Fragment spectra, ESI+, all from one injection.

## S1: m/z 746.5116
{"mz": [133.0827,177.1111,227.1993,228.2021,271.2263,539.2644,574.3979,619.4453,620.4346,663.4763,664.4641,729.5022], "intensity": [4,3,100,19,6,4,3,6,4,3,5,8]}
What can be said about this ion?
Formula candidates: C43H73NO7P+, score 0.39. It comes off at 6.3 min.

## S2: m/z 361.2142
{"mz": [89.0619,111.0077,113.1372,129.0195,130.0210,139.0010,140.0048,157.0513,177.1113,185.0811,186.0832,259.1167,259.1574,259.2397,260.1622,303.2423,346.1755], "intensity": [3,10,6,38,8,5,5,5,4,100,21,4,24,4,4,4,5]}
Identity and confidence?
Formula candidates: C17H33N2O4S+, score 0.13. It comes off at 6.4 min.

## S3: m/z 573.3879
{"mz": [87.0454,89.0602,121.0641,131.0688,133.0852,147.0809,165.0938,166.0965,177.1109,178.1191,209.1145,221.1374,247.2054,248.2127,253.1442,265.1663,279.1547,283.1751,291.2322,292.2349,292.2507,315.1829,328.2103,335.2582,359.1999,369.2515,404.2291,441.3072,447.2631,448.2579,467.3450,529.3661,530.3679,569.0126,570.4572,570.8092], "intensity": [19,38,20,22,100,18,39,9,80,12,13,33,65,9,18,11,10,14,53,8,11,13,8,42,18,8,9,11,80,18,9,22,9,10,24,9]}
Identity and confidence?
By mass alone: 89.0602 C4H9O2+, 87.0454 C4H7O2+. It comes off at 6.5 min.

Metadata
Instrument: maXis
Preparation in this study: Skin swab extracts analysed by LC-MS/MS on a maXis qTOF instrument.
Sample metadata: run type: pooled QC
Project: skin swabs
Tags: skin swabs, lesions
